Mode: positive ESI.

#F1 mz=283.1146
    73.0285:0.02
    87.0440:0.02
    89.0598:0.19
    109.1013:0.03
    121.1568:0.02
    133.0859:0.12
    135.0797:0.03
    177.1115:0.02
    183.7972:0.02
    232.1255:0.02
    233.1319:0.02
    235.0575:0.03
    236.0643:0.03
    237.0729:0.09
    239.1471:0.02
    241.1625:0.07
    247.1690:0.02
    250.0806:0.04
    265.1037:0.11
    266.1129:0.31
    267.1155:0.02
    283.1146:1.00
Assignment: Ion formula probably C16H20NaOS+. Another ion of the same compound would help confirm this. RT 3.7 min.

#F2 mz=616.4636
    57.0340:0.10 C3H5O+
    59.0496:1.00 C3H7O+
    115.0753:0.07 C6H11O2+
    117.0910:0.40 C6H13O2+
    175.1333:0.12 C9H19O3+
Assignment: Likely PPG (10), CC(O)COC(C)COC(C)COC(C)COC(C)COC(C)COC(C)COC(C)COC(C)COC(C)CO (C30H62O11, [M+NH4]+). Class: Organooxygen compounds. Confidence 0.81. RT 3.7 min.
Chance of each structure for C30H62O11 [M+NH4]+: PPG (10), CC(O)COC(C)COC(C)COC(C)COC(C)COC(C)COC(C)COC(C)COC(C)COC(C)CO (81%); CC(O)COC(C)COC(C)COC(C)COC(C)COCC(C)OCC(C)OCC(C)OCC(C)OCC(C)O (6%); not listed (13%)

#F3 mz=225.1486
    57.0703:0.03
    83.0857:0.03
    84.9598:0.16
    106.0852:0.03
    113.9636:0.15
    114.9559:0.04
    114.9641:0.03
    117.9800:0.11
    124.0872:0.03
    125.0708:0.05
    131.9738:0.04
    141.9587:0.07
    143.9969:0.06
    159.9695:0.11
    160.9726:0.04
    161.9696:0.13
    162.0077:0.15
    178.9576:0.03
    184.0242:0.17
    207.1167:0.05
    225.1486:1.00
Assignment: Ion formula probably C13H21O3+. This scan alone may not settle the call. RT 3.7 min.

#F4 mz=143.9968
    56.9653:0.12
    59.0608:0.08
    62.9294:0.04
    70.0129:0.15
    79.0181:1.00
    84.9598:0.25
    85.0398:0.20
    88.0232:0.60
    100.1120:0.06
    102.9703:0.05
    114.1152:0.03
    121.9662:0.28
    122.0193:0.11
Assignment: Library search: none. No formula scored well. By mass alone: 79.0181 C5H3O+. RT 3.7 min.

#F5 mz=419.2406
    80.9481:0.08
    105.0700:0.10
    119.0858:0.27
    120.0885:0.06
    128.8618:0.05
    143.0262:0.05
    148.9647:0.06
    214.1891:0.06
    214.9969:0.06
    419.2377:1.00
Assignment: Ion formula probably C22H36NaO6+. RT 3.7 min.

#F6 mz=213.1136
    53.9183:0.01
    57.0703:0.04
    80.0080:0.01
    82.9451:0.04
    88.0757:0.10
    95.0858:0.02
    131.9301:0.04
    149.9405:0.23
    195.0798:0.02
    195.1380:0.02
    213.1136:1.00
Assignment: Likely inorganic or metal-containing ion. Confidence 0.80. RT 3.7 min.

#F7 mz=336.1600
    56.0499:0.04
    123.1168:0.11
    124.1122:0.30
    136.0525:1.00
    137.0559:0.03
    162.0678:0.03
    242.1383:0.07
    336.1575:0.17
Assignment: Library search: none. No formula scored well. By mass alone: 124.1122 C8H14N+, 123.1168 C9H15+. RT 3.7 min.

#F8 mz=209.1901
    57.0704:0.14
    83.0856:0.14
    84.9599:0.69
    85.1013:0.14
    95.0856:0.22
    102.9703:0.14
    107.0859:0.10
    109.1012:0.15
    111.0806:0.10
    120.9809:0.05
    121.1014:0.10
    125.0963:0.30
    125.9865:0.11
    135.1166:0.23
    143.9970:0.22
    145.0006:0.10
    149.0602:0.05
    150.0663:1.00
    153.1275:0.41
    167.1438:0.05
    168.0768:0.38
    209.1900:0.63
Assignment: Ion formula C14H25O+; adduct and structure open. RT 3.8 min.

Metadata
Source given for the study: environmental samples
Acquired on: Q Exactive
Preparation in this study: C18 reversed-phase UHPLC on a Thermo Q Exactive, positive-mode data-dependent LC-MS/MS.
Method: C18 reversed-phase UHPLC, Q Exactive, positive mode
Title: EMP 500 Metabolomics
Repository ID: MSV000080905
